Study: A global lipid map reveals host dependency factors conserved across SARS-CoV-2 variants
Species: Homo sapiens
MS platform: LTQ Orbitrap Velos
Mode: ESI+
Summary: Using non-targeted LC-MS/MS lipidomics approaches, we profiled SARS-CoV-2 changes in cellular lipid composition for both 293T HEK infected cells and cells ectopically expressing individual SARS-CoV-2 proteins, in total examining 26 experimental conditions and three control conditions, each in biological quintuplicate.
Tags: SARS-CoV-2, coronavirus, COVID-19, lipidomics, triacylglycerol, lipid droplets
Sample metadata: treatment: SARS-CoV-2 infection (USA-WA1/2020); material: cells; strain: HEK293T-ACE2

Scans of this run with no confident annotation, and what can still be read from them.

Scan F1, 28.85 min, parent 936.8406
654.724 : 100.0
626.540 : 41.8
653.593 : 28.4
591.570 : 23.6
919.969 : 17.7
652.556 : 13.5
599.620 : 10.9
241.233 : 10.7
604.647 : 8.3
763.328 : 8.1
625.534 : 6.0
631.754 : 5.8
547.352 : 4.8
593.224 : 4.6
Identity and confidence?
Ion formula probably C61H110NO5+. A better scan would help confirm this.

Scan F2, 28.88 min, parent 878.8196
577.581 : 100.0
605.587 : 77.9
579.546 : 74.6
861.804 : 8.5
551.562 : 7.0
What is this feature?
Ion formula probably C55H108NO6+.
Assigned peaks: 605.587: C40H77O3+

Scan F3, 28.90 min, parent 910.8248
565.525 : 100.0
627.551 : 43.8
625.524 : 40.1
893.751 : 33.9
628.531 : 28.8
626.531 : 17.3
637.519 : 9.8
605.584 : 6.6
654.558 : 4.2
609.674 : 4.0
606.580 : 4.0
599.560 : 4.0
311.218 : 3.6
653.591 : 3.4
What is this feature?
Ion formula probably C59H108NO5+. Another ion of the same compound would help confirm this.
Assigned peaks: 628.531: C40H70NO4+; 626.531: C41H70O4+•; 565.525: C39H67NO+•

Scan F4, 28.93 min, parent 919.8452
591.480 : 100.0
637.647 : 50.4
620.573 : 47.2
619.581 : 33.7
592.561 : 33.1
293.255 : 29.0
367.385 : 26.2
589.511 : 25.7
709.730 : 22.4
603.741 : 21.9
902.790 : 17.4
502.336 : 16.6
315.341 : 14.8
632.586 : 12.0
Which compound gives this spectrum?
Ion formula C57H111N2O6+; adduct and structure open. Another ion of the same compound would help confirm this.

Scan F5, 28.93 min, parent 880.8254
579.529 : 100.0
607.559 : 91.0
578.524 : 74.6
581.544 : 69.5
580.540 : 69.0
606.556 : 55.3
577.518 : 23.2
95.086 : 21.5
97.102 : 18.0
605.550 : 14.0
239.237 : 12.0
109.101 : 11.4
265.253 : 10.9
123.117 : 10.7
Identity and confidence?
Ion formula C55H108NO6+; adduct and structure open. The selected precursor is its M+2 isotope peak.

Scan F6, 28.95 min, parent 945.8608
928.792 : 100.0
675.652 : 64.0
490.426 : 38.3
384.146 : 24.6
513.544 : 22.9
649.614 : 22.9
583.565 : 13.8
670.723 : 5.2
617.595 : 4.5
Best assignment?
Ion formula probably C59H113N2O6+. Another ion of the same compound would help confirm this.

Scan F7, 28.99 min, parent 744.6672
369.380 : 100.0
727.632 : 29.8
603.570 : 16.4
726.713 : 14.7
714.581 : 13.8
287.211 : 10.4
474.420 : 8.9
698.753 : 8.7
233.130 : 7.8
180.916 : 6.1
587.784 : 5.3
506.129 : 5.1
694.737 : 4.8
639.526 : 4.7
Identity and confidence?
Ion formula probably C51H86NO2+. A better scan would help confirm this. Much of the strong signal is not assigned to this ion.

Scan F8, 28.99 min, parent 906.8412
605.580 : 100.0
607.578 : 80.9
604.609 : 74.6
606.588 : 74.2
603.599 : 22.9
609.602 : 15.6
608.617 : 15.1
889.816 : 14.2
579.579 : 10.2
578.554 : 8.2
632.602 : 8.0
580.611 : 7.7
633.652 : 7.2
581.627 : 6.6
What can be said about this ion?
Ion formula probably C57H110NO6+. The selected precursor is its M+2 isotope peak.

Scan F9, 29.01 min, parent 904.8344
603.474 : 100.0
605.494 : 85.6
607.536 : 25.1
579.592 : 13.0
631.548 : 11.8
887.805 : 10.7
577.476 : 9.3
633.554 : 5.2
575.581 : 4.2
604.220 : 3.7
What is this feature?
Ion formula C57H110NO6+; adduct and structure open. A better scan would help confirm this. Much of the strong signal is not assigned to this ion.

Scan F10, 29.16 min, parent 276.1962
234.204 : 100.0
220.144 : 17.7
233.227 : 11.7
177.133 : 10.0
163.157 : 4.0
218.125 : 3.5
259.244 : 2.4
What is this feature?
Ion formula C17H26NO2+; adduct and structure open. A better scan would help confirm this. Much of the strong signal is not assigned to this ion.

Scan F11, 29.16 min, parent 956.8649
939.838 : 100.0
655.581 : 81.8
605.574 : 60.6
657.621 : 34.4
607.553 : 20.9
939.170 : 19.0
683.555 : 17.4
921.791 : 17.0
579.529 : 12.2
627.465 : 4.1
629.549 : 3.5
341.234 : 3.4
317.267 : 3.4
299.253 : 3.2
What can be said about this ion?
Ion formula probably C61H114NO6+. Class: Glycerolipids.
Assigned peaks: 939.838: C61H111O6+; 657.621: C44H81O3+

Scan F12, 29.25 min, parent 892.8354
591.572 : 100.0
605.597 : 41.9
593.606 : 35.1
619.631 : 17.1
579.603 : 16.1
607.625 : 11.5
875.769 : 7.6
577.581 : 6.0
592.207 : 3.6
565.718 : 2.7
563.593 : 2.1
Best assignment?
C56H110NO6+; most likely C56H106O6 as [M+NH4]+. No structure assigned.

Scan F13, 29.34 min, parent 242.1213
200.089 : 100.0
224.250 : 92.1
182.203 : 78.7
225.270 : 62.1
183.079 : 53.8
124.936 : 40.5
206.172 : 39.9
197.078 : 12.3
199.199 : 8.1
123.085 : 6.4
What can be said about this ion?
Ion formula probably C12H20NO2S+. A better scan would help confirm this. Much of the strong signal is not assigned to this ion.

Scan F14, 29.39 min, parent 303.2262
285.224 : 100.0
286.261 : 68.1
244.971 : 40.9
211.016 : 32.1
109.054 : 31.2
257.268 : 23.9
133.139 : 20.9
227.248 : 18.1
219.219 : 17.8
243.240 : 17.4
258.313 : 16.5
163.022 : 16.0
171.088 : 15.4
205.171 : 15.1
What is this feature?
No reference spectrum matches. No formula scored well.

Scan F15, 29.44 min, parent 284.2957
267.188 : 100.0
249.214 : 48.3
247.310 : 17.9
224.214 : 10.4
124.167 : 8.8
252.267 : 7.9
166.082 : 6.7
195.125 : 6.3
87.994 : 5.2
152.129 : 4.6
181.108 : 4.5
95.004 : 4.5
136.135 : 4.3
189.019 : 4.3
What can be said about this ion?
Ion formula probably C18H38NO+. Much of the strong signal is not assigned to this ion.

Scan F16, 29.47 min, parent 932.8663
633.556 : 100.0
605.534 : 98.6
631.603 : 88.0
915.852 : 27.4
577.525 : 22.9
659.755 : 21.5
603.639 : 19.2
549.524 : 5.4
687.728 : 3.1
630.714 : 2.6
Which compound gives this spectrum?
Ion formula C59H114NO6+; adduct and structure open.

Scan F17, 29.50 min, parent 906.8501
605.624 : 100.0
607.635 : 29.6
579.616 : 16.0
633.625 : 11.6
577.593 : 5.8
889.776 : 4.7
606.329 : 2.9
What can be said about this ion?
C57H112NO6+; most likely C57H108O6 as [M+NH4]+. No structure assigned. Class: Glycerolipids. A better scan would help confirm this.
Assigned peaks: 605.624: C41H81O2+; 577.593: C39H77O2+

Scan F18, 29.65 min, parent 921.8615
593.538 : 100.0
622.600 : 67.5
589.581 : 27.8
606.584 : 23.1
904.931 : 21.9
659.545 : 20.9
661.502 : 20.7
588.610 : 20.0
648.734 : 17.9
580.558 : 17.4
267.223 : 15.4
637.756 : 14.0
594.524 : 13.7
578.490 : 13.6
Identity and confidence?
Ion formula C57H113N2O6+; adduct and structure open. Another ion of the same compound would help confirm this.

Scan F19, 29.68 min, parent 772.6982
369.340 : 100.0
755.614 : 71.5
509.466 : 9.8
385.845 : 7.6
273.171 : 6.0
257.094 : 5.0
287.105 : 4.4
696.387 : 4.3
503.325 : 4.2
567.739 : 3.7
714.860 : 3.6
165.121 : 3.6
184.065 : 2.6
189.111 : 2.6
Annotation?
Ion formula probably C53H90NO2+. A better scan would help confirm this.
Assigned peaks: 369.340: C26H43N+•

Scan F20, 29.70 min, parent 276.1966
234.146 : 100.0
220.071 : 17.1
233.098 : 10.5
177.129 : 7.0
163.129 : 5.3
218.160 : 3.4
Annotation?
Ion formula C17H26NO2+; adduct and structure open. A better scan would help confirm this. Much of the strong signal is not assigned to this ion.

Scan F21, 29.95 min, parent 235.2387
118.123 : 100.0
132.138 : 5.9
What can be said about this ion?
Ion formula probably C12H31N2O2+.
Assigned peaks: 132.138: C7H18NO+; 118.123: C6H16NO+

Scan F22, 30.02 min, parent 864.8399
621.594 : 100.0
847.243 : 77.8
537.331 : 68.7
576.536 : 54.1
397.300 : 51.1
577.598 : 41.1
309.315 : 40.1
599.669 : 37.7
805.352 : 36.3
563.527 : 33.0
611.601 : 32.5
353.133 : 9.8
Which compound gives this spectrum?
Ion formula probably C55H110NO5+. A better scan would help confirm this.

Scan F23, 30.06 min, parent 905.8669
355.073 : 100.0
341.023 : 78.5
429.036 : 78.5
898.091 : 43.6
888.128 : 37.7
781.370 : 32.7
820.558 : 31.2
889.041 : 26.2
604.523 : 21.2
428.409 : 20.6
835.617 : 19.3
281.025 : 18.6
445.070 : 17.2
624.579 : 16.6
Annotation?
Ion formula probably C57H113N2O5+. Another ion of the same compound would help confirm this. Much of the strong signal is not assigned to this ion.

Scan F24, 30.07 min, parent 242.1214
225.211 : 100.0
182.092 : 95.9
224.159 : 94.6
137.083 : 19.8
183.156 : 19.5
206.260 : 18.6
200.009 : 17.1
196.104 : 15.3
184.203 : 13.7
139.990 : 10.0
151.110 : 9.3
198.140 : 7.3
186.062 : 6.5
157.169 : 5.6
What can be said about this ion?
Ion formula probably C12H20NO2S+. A better scan would help confirm this. Much of the strong signal is not assigned to this ion.

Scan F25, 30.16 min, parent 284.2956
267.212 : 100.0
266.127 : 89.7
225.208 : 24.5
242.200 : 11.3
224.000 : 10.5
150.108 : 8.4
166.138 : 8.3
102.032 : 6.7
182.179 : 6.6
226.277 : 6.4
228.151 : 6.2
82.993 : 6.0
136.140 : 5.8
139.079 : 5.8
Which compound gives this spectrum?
Ion formula probably C18H38NO+. Much of the strong signal is not assigned to this ion.

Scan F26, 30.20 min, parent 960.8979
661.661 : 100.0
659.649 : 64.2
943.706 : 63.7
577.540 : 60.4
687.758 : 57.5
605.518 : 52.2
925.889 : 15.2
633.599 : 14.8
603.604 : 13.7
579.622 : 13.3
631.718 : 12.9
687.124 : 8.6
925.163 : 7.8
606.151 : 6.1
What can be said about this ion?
Ion formula probably C61H118NO6+.

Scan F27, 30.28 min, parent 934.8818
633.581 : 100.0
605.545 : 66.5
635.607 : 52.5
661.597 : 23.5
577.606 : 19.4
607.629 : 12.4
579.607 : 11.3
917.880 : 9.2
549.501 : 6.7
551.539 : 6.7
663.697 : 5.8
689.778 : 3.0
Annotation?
C59H116NO6+; most likely C59H112O6 as [M+NH4]+. No structure assigned.

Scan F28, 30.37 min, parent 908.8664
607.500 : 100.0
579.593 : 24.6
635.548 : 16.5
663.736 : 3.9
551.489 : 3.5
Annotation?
Ion formula C57H114NO6+; adduct and structure open. Much of the strong signal is not assigned to this ion.

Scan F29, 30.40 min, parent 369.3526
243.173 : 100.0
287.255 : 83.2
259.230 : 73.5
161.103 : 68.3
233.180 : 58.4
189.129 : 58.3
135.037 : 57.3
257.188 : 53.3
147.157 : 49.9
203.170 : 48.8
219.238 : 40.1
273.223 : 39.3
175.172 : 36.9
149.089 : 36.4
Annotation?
Ion formula C27H45+; adduct and structure open. A better scan would help confirm this. Much of the strong signal is not assigned to this ion.
